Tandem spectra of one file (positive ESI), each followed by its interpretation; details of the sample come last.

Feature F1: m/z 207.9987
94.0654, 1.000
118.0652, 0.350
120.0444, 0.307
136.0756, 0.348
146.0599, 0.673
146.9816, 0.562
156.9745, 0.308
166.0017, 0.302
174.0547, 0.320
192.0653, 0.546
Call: Unknown. Eluted at 21 s.

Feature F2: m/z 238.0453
70.0657, 0.481 = C4H8N+
84.0448, 0.208 = C4H6NO+
84.0812, 0.666 = C5H10N+
120.1020, 0.237 = C5H14NO2+
136.0756, 0.481
146.0599, 0.259
166.0017, 0.433
184.0123, 0.455
195.0028, 1.000 = C3H9NaO6P+ (C2H5N lost)
238.0441, 0.185 = C5H14NNaO6P+ precursor
Call: Tentative composition C5H14NNaO6P+. The call may need more than this one scan. Eluted at 21 s.
Ranked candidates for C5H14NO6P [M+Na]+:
- glycerol-3-phosphoethanolamine, NCCOP(=O)(O)OCC(O)CO 44%
- other 56%

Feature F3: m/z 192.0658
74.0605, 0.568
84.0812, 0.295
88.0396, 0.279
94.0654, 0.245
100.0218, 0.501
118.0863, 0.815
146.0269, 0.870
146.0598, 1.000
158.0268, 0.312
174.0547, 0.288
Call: Tentatively 4-anilino-4-oxobut-2-enoic acid, O=C(O)C=CC(=O)Nc1ccccc1 (C10H9NO3, [M+H]+). Eluted at 22 s.

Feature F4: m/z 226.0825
70.0657, 0.172 = C4H8N+
72.0814, 0.107
84.0812, 0.352 = C5H10N+
110.0715, 0.150 = C5H8N3+
112.0507, 1.000 = C4H6N3O+
130.0863, 0.085 = C6H12NO2+ (C3N2O2 lost)
137.0457, 0.625
156.9745, 0.140
184.9694, 0.127
190.0614, 0.096 = C9H8N3O2+ (2 H2O lost)
Call: Likely formula C9H11N3O4 ([M+H]+, ion C9H12N3O4+). Eluted at 22 s.
Ranked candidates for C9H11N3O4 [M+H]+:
- Ancitabine, N=c1ccn2c(n1)OC1C(O)C(CO)OC12 9%
- 3'-deoxy-3',4'-didehydro-cytidine, Nc1ccn(C2OC(CO)=CC2O)c(=O)n1 8%
- N=c1ccn2c(n1)OCC1C(O)C(O)OC12 5%
- other 78%

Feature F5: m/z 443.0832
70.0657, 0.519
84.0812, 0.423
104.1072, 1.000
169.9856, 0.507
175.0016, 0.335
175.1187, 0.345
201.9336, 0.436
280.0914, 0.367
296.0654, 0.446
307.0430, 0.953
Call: Small ions: 104.1072 C5H14NO+, 84.0812 C5H10N+, 70.0657 C4H8N+. Often a marker: 104.1072 (choline), 84.0812 (lysine or pipecolate immonium), 70.0657 (proline immonium); isomers are possible. Eluted at 21 s.

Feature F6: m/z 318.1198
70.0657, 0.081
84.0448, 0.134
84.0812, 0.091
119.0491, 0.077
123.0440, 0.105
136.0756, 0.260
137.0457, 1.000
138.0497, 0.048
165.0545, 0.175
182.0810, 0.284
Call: Small ions: 84.0812 C5H10N+, 84.0448 C4H6NO+, 70.0657 C4H8N+. Tentative formulas, best first: C14H24NO3S2+ (score 0.13, explains 94%). Eluted at 23 s.

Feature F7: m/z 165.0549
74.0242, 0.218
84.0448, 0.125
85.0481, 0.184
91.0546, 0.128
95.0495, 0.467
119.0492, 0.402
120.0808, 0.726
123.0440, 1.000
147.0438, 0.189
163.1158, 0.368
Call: Neutral losses: H2O to 147.0438, C2H2O to 123.0440, CH2O2 to 119.0492, C2H2O3 to 91.0546. Small ions: 95.0495 C6H7O+, 91.0546 C7H7+, 84.0448 C4H6NO+. Eluted at 22 s.

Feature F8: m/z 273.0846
70.0657, 0.619
71.0690, 0.038
84.0812, 0.199
113.0000, 0.064
129.1022, 0.061
130.0862, 0.046
137.0457, 1.000 = C5H5N4O+
138.0497, 0.049
147.1125, 0.038
199.1077, 0.050
Call: Tentative composition C10H9N8O2+. This ion alone may not settle the call. Eluted at 23 s.

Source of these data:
Species: Mus musculus
Mass spectrometer: Q Exactive Plus
Study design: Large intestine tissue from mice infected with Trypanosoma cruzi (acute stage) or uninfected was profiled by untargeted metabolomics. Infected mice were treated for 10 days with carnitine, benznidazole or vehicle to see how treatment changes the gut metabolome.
Sample metadata: health: acute Chagas disease (T. cruzi infected); time: 10 days of treatment; intestine segment position: B; material: large intestine tissue; treatment: vehicle
Title: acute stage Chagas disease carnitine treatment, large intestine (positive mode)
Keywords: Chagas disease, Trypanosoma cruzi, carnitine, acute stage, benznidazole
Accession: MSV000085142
